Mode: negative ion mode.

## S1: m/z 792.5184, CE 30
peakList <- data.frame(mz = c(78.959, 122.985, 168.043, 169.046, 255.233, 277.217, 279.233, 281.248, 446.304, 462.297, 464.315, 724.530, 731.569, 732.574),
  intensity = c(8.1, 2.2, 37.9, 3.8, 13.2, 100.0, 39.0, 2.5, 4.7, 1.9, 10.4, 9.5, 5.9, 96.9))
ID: Likely the lipid PE O-36:4 (C41H76NO7P, [M-H+HCOONa]-). This ion alone may not settle the call. (p = 0.87) The spectrum may be mixed. Eluted at 11.7 min.
Peak formulas, by exact mass: 78.959 = O3P- | 255.233 = C16H31O2- | 277.217 = C18H29O2- | 279.233 = C18H31O2-

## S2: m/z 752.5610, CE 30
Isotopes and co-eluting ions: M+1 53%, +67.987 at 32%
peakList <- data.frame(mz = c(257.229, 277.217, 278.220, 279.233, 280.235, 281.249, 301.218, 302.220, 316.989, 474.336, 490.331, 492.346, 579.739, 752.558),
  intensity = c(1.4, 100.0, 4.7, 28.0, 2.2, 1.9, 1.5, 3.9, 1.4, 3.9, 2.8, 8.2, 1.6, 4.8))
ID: Tentatively the lipid PE O-38:4 (C43H80NO7P, [M-H]-). (p = 0.61). Eluted at 11.7 min.
Peak formulas, by exact mass: 277.217 = C18H29O2- | 279.233 = C18H31O2- | 492.346 = C25H51NO6P- | 752.558 = precursor

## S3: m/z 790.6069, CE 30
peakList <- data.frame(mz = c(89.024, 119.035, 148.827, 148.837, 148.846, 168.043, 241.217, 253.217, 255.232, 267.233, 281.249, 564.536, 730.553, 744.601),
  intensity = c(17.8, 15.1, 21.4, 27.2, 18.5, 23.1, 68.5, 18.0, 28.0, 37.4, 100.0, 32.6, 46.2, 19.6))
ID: Best ion formula, uncertain: C43H84NO11-. (p = 0.84) The spectrum may be mixed. Eluted at 11.7 min.
Peak formulas, by exact mass: 89.024 = C3H5O3- | 119.035 = C4H7O4- | 168.043 = C8H8O4-• | 241.217 = C15H29O2- | 253.217 = C16H29O2- | 255.232 = C16H31O2- | 267.233 = C17H31O2- | 281.249 = C18H33O2- | 564.536 = C36H70NO3- | 744.601 = C42H82NO9- (loss of CH2O2)

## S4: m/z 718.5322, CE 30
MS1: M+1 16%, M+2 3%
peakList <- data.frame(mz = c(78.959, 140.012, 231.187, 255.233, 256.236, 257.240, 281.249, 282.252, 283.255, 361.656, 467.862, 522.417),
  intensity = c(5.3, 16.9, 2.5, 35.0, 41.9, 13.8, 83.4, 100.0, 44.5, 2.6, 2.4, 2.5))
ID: Best ion formula, uncertain: C39H75NO8P-. The selected precursor is its M+2 isotope peak. (p = 0.82). Eluted at 11.7 min.

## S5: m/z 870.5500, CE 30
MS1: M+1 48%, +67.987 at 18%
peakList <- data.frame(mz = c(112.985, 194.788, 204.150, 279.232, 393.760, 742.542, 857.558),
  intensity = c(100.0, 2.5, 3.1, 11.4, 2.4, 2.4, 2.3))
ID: Best ion formula, uncertain: C46H81NO12P-. A better scan would help confirm this. Much of the strong signal is not assigned to this ion. Eluted at 11.7 min.

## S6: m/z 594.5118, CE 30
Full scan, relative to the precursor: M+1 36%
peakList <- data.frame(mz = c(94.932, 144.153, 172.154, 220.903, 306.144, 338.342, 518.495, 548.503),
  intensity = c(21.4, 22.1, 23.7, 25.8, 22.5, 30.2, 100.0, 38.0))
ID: Best ion formula, uncertain: C36H68NO5-. (p = 0.86). Eluted at 11.7 min.
Peak formulas, by exact mass: 338.342 = C22H44NO- | 518.495 = C34H64NO2- (loss of C2H4O3) | 548.503 = C35H66NO3- (loss of CH2O2)

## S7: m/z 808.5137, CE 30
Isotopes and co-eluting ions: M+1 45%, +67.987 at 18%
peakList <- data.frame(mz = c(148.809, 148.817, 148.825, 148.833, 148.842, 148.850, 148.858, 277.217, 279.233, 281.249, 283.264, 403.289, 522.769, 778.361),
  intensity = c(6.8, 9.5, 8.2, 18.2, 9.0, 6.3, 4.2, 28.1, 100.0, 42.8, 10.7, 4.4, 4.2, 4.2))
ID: Likely the lipid PS 38:5 (C44H76NO10P, [M-H]-). (p = 0.75). Eluted at 11.7 min.
Peak formulas, by exact mass: 277.217 = C18H29O2- | 279.233 = C18H31O2- | 281.249 = C18H33O2- | 283.264 = C18H35O2-

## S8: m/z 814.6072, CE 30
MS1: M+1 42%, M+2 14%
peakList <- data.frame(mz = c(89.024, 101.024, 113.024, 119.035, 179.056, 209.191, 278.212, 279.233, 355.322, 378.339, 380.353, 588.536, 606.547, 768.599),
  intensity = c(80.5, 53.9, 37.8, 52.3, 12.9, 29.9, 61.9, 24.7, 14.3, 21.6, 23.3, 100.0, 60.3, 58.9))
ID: Best ion formula, uncertain: C45H84NO11-. (p = 0.83). Eluted at 11.7 min.
Peak formulas, by exact mass: 89.024 = C3H5O3- | 101.024 = C4H5O3- | 113.024 = C5H5O3- | 119.035 = C4H7O4- | 179.056 = C6H11O6- | 209.191 = C14H25O- | 278.212 = C17H28NO2- | 279.233 = C18H31O2- | 355.322 = C22H43O3- | 378.339 = C24H44NO2- | 380.353 = C24H46NO2- | 588.536 = C38H70NO3- | 606.547 = C38H72NO4- | 768.599 = C44H82NO9- (loss of CH2O2)

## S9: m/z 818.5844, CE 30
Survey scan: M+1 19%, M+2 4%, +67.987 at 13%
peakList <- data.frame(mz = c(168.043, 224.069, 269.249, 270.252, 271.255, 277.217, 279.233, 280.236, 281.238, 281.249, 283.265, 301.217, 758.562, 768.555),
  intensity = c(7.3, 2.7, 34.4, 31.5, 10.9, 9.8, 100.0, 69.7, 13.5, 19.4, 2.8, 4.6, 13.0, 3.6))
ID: Best ion formula, uncertain: C44H83NO10P-. Eluted at 11.7 min.

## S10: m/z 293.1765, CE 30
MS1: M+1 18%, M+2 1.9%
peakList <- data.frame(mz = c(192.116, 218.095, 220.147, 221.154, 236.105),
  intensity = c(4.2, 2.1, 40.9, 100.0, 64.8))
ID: Formula candidates: C17H25O4- (100% of fragment height). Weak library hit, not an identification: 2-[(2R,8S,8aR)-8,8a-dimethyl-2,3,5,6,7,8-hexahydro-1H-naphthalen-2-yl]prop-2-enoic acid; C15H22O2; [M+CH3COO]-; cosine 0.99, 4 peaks. Eluted at 11.7 min.

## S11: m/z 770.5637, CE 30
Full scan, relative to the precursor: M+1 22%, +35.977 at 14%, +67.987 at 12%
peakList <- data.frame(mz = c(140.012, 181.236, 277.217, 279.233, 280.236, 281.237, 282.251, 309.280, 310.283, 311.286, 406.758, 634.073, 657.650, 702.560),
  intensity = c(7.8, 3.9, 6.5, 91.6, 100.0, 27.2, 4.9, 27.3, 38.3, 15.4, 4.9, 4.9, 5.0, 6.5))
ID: Best ion formula, uncertain: C43H79NO8P-. The selected precursor is its M+2 isotope peak. Eluted at 11.7 min.

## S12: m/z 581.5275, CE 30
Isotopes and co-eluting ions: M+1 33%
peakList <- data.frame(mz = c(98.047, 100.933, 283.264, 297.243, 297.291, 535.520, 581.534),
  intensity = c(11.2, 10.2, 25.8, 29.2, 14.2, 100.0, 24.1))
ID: Best ion formula, uncertain: C35H69N2O4-. (p = 0.78). Eluted at 11.8 min.
Peak formulas, by exact mass: 283.264 = C18H35O2- | 297.243 = C18H33O3- | 297.291 = C18H37N2O- | 535.520 = C34H67N2O2- (loss of CH2O2)

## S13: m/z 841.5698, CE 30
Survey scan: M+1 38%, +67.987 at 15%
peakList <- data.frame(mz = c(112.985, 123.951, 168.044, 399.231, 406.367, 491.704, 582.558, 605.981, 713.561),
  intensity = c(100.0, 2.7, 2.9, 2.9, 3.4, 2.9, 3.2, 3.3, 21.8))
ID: Best ion formula, uncertain: C43H83N2NaO10P-. This ion alone may not settle the call. (p = 0.85). Eluted at 11.8 min.
Peak formulas, by exact mass: 112.985 = C2H2NaO4-

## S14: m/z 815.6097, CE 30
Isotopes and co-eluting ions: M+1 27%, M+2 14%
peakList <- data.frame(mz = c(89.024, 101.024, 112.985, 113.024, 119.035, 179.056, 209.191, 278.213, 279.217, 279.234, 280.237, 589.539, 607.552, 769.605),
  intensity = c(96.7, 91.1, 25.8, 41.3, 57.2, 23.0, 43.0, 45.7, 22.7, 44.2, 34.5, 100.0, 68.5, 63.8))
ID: Composition C45H84NO11-; not identified further. The selected precursor is its M+1 isotope peak. (p = 0.98). Eluted at 11.8 min.

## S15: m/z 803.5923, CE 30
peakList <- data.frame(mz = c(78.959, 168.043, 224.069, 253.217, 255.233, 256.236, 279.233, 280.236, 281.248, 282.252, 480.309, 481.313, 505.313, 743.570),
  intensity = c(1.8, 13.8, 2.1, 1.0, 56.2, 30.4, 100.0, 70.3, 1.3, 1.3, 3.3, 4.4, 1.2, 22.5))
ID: Best ion formula, uncertain: C43H84N2O9P-. (p = 0.61) The spectrum may be mixed. Eluted at 11.8 min.
Peak formulas, by exact mass: 168.043 = C4H11NO4P- | 255.233 = C16H31O2- | 279.233 = C18H31O2- | 743.570 = C41H80N2O7P- (loss of C2H4O2)

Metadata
Organism or sample type: Helicoverpa armigera
Acquired on: Thermo Fusion Tribrid Orbitrap
Study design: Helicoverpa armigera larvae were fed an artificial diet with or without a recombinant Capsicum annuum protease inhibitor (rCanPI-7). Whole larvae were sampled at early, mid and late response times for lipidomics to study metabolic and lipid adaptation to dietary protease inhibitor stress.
Method: negative mode
Medium: artificial diet
Time: early response (0.5-6 h)
Material: whole larvae
Treatment: artificial diet (control)
Data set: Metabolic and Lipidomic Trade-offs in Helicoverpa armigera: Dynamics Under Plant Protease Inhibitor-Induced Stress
